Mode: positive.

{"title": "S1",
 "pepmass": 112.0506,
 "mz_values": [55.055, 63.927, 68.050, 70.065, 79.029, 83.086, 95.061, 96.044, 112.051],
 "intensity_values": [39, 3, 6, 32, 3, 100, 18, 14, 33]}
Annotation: C4H6N3O+; most likely C4H5N3O as [M+H]+. No structure assigned. Much of the strong signal is not assigned to this ion. Eluted at 81 s.

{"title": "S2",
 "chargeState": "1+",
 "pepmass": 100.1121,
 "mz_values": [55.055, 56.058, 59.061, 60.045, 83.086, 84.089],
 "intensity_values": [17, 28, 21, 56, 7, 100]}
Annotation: The ion is C6H14N+. Much of the strong signal is not assigned to this ion. Eluted at 138 s.

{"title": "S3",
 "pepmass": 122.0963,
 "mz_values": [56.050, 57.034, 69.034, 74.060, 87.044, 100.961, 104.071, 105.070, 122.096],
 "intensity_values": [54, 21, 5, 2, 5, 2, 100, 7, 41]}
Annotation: The ion is C8H12N+. Eluted at 181 s.

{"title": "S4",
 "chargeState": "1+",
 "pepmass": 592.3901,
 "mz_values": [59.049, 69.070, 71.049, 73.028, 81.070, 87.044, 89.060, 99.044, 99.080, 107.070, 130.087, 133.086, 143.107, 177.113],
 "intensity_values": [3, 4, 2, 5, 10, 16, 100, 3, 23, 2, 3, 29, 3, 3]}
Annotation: C26H58NO13+; most likely C26H54O13 as [M+NH4]+. No structure assigned. Confidence 0.78. Eluted at 199 s.
Peak assignments: 73.028 C3H5O2+; 81.070 C6H9+; 87.044 C4H7O2+; 89.060 C4H9O2+; 99.080 C6H11O+; 133.086 C6H13O3+
Candidates for C26H54O13 [M+NH4]+, with the chance of each: CCOCCOCCOCCOCCOCCOCCOCCOCCOCCOCCOCCOCCO 0.16; OCCOCCOCCOCCOCCOCCCCOCCOCCOCCOCCOCCOCCO 0.09; other 0.75

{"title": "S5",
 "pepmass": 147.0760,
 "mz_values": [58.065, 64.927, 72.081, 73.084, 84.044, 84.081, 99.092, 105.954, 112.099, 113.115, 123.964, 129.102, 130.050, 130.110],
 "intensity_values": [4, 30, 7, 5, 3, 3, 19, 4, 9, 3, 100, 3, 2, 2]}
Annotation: C5H11N2O3+; most likely C5H10N2O3 as [M+H]+. No structure assigned. Much of the strong signal is not assigned to this ion. Eluted at 216 s.

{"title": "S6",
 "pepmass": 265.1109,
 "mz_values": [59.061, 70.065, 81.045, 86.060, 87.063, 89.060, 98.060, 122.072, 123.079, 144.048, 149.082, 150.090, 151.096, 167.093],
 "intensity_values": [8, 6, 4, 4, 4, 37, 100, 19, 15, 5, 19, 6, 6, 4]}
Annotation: Low-mass fragments fit 151.096 C6H15O4+, 149.082 C7H9N4+, 122.072 C6H8N3+, 98.060 C5H8NO+, 89.060 C4H9O2+, 70.065 C4H8N+, 59.061 C2H7N2+. Formula: undetermined. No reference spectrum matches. Eluted at 218 s.

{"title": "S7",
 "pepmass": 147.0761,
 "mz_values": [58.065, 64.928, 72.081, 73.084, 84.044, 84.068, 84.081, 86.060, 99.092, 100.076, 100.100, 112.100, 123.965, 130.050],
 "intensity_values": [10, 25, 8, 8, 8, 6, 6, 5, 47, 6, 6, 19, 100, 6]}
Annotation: C5H11N2O3+; most likely C5H10N2O3 as [M+H]+. No structure assigned. Eluted at 251 s.

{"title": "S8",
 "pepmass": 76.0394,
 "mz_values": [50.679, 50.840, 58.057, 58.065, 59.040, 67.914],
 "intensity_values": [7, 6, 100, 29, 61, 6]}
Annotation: The ion is C2H6NO2+. Much of the strong signal is not assigned to this ion. Eluted at 318 s.

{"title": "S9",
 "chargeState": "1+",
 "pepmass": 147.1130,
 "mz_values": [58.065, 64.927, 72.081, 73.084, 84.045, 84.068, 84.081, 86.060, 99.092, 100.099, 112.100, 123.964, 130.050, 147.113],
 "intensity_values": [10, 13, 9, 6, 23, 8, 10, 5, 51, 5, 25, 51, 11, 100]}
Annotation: The ion is C6H15N2O2+. Confidence 1.00. Eluted at 359 s.
Peak assignments: 58.065 C3H8N+ (C3H7NO2 lost); 72.081 C4H10N+ (C2H5NO2 lost); 84.045 C4H6NO+ (C2H9NO lost); 84.081 C5H10N+ (CH5NO2 lost); 86.060 C4H8NO+ (C2H7NO lost); 99.092 C5H11N2+ (CH4O2 lost); 147.113 C6H15N2O2+ (precursor)

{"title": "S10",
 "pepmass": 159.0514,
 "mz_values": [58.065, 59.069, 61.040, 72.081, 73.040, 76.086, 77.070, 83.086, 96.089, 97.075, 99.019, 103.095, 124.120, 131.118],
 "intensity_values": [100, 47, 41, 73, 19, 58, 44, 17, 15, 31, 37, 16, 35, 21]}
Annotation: Best ion formula, uncertain: C4H7N4O3+. Eluted at 361 s.

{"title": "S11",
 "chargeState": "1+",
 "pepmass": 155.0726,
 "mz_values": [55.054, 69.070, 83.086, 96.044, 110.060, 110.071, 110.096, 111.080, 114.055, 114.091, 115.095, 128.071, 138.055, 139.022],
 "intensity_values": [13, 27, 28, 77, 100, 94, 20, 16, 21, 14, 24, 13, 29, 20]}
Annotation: Formula: undetermined. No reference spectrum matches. Eluted at 399 s.

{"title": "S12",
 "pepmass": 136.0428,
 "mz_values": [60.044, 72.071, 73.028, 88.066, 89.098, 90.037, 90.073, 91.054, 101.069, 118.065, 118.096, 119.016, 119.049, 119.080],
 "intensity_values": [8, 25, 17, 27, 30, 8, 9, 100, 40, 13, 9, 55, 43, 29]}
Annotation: Best ion formula, uncertain: C4H10NO2S+. Eluted at 456 s.

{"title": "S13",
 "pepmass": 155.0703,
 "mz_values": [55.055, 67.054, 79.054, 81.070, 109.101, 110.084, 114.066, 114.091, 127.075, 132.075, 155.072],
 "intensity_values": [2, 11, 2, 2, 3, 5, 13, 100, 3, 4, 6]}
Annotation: Best ion formula, uncertain: C8H11O3+. This spectrum alone may not be enough to confirm it. Much of the strong signal is not assigned to this ion. Eluted at 482 s.

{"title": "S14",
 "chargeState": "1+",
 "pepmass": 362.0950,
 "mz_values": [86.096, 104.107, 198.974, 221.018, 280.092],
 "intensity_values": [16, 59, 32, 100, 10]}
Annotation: Low-mass fragments fit 104.107 C5H14NO+, 86.096 C5H12N+. Formula: undetermined. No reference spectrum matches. Eluted at 538 s.

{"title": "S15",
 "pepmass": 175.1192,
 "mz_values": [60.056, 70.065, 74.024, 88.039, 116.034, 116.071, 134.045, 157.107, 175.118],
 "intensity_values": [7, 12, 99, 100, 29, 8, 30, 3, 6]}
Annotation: Tentatively Arginine, NC(N)=NCCCC(N)C(=O)O (C6H14N4O2, [M+H]+). Confidence 0.57. Eluted at 582 s.
Peak assignments: 70.065 C4H8N+ (C2H7N3O2 lost); 74.024 C2H4NO2+ (C4H11N3 lost); 88.039 C3H6NO2+ (C3H9N3 lost); 116.071 C5H10NO2+ (CH5N3 lost); 175.118 C6H15N4O2+ (precursor)
Candidates for C6H14N4O2 [M+H]+, with the chance of each: Arginine, NC(N)=NCCCC(N)C(=O)O 0.57; other 0.43

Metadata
Organism: Mus musculus
Mass spectrometer: Q Exactive
Material: bone marrow-derived macrophages
Method: Q Exactive; 13C6-glucose labelling
Study: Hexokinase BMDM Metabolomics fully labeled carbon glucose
Keywords: Hexokinase
Accession: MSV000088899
